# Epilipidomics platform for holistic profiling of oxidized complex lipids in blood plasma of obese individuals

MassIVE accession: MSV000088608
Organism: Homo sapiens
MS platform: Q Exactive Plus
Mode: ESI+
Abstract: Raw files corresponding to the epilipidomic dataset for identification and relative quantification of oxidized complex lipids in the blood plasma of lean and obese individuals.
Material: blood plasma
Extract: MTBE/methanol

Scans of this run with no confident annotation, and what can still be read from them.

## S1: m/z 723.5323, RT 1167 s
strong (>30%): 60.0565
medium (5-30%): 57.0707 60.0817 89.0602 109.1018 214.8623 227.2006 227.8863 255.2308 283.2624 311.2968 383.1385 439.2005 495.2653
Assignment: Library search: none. Formula: undetermined. By mass alone: 109.1018 C8H13+, 89.0602 C4H9O2+.

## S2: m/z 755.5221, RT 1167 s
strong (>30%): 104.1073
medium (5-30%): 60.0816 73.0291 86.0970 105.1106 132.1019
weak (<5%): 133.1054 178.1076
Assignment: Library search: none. Formula: undetermined. By mass alone: 104.1073 C5H14NO+, 86.0970 C5H12N+, 73.0291 C3H5O2+. Often a marker: 104.1073 (choline); isomers are possible.

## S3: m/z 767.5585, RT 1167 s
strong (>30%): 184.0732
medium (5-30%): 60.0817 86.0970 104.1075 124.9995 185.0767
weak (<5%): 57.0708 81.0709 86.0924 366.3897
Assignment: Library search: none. Formula: undetermined. By mass alone: 104.1075 C5H14NO+, 86.0970 C5H12N+.

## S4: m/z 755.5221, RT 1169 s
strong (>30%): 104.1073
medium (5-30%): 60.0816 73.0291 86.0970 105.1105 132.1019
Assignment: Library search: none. Formula: undetermined. By mass alone: 104.1073 C5H14NO+, 86.0970 C5H12N+, 73.0291 C3H5O2+. Often a marker: 104.1073 (choline); isomers are possible.

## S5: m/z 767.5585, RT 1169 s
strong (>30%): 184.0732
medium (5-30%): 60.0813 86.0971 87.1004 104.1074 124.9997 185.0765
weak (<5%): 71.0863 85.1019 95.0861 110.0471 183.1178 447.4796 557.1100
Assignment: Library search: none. Formula: undetermined. By mass alone: 104.1074 C5H14NO+, 86.0971 C5H12N+, 60.0813 C3H10N+. Often a marker: 104.1074 (choline); isomers are possible.

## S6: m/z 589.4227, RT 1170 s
strong (>30%): 69.0707 [C5H9+] 81.0707 [C6H9+] 109.1017 [C8H13+] 255.2300 454.0741 557.3466
Assignment: C32H62O7P+; most likely C32H63O8P as [M+H-H2O]+. No structure assigned. A better scan would help confirm this. Estimated probability 0.77.

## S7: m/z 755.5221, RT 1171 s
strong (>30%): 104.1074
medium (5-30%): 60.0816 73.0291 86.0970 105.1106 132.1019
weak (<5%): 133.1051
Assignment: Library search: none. Formula: undetermined. By mass alone: 104.1074 C5H14NO+, 86.0970 C5H12N+, 73.0291 C3H5O2+. Often a marker: 104.1074 (choline); isomers are possible.

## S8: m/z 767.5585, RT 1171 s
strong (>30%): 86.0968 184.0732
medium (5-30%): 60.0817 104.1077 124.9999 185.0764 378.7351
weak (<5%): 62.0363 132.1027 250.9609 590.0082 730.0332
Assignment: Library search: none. Formula: undetermined. By mass alone: 104.1077 C5H14NO+, 86.0968 C5H12N+. Often a marker: 104.1077 (choline); isomers are possible.

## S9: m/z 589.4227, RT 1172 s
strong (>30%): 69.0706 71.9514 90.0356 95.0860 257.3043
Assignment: Best ion formula, uncertain: C32H62O7P+. A better scan would help confirm this.

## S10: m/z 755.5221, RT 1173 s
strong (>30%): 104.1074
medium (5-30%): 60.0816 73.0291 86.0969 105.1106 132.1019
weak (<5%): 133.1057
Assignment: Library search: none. Formula: undetermined. By mass alone: 104.1074 C5H14NO+, 86.0969 C5H12N+, 73.0291 C3H5O2+. Often a marker: 104.1074 (choline); isomers are possible.

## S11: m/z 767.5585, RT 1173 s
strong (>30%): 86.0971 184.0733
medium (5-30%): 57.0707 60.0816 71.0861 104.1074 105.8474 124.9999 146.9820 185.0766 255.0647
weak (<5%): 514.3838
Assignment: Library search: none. Formula: undetermined. By mass alone: 104.1074 C5H14NO+, 86.0971 C5H12N+, 71.0861 C5H11+. Often a marker: 104.1074 (choline); isomers are possible.

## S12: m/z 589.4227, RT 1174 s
strong (>30%): 67.0550 [C5H7+] 69.0706 [C5H9+] 73.0294 [C3H5O2+] 95.0862 [C7H11+] 265.3253 284.2665 355.3194 358.9036
Assignment: C32H62O7P+; most likely C32H63O8P as [M+H-H2O]+. No structure assigned. A better scan would help confirm this. Estimated probability 0.77.

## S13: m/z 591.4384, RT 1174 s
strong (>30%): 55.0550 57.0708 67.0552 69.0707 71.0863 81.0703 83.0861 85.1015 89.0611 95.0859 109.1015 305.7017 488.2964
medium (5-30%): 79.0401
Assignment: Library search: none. Formula: undetermined. By mass alone: 109.1015 C8H13+, 95.0859 C7H11+, 85.1015 C6H13+, 83.0861 C6H11+, 81.0703 C6H9+, 71.0863 C5H11+.

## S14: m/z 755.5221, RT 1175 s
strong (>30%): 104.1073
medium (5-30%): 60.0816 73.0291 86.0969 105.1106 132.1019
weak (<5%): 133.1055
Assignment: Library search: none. Formula: undetermined. By mass alone: 104.1073 C5H14NO+, 86.0969 C5H12N+, 73.0291 C3H5O2+. Often a marker: 104.1073 (choline); isomers are possible.

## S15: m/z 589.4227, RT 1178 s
strong (>30%): 69.0708 [C5H9+] 95.0858 [C7H11+] 125.1302 335.9809
Assignment: [M+H-H2O]+ of C32H63O8P; a weak lead is CCCCCCCCCCCCCC(=O)OCC(COP(=O)(O)OC)OC(=O)CCCCCCCCCCCCC or something close to it. Estimated probability 0.54.

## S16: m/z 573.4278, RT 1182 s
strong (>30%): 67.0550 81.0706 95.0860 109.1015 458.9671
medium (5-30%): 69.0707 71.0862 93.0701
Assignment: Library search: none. Formula: undetermined. By mass alone: 109.1015 C8H13+, 95.0860 C7H11+, 93.0701 C7H9+, 81.0706 C6H9+, 71.0862 C5H11+.

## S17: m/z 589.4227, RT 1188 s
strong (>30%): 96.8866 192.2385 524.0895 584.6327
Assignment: Best ion formula, uncertain: C32H62O7P+. A better scan would help confirm this. Some main peaks are unassigned, so the spectrum may be mixed.

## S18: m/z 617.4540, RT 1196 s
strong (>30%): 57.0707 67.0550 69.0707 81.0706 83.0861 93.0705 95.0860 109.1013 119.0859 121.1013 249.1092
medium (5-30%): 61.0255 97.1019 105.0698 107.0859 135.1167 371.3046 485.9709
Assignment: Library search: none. Formula: undetermined. By mass alone: 121.1013 C9H13+, 119.0859 C9H11+, 109.1013 C8H13+, 107.0859 C8H11+, 97.1019 C7H13+, 95.0860 C7H11+, 93.0705 C7H9+, 83.0861 C6H11+, 81.0706 C6H9+.

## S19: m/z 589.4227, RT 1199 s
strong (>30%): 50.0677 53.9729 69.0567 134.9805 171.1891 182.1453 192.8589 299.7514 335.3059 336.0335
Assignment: Best ion formula, uncertain: C32H62O7P+. A better scan would help confirm this. Some main peaks are unassigned, so the spectrum may be mixed.

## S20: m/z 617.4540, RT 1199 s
strong (>30%): 69.0707 [C5H9+] 81.0704 [C6H9+] 93.0702 [C7H9+] 95.0860 [C7H11+] 107.0858 [C8H11+] 109.1013 [C8H13+] 249.1087
medium (5-30%): 57.0706 [C4H9+] 80.0135 97.1296 108.8561 121.1013 [C9H13+] 127.0064 156.1828 178.9419 333.4043 358.9340 376.2892
Assignment: Best ion formula, uncertain: C34H66O7P+. A better scan would help confirm this. Estimated probability 0.72.

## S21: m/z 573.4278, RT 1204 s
strong (>30%): 95.0858 [C7H11+] 205.0831
medium (5-30%): 57.0708 [C4H9+] 67.0549 [C5H7+] 69.0704 [C5H9+] 71.0862 [C5H11+] 81.0704 [C6H9+] 83.0864 [C6H11+] 93.0703 [C7H9+] 388.2204 562.7405
Assignment: Best ion formula, uncertain: C37H58NaO3+. Likely class: Steroids and steroid derivatives. Estimated probability 0.67.

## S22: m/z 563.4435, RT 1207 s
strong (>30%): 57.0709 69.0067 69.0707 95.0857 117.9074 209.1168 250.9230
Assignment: Best ion formula, uncertain: C36H60NaO3+. A better scan would help confirm this.

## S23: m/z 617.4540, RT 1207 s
strong (>30%): 67.0551 [C5H7+] 81.0704 [C6H9+] 93.0705 [C7H9+] 95.0861 [C7H11+] 349.3170 382.6930
Assignment: Tentatively the lipid PA 31:0 (C34H67O8P, [M+H-H2O]+). A better scan would help confirm this. Estimated probability 0.69.

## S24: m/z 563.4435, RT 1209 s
strong (>30%): 57.0707 [C4H9+] 69.0705 [C5H9+] 83.0863 [C6H11+] 90.0344 112.9417 147.0091 155.0343 190.2119 197.1612 209.1167 [C10H18NaO3+] 279.0766 341.1495
Assignment: C36H60NaO3+; most likely C36H60O3 as [M+Na]+. No structure assigned. Likely class: Steroids and steroid derivatives. A better scan would help confirm this. Estimated probability 0.73.
Possible structures for C36H60O3 [M+Na]+ (probability): CC(=O)CCCCCCC(=O)OC1CCC2(C)C(=CCC3C2CCC2(C)C(C(C)CCCC(C)C)CCC32)C1 (0.12) | CC(C)CCCC(C)C1CCC2C3CC=C4CC(OC(=O)CCCCCCCC=O)CCC4(C)C3CCC12C (0.11) | not listed (0.77)

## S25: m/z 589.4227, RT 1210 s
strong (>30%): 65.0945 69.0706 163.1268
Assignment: Best ion formula, uncertain: C32H62O7P+. A better scan would help confirm this.
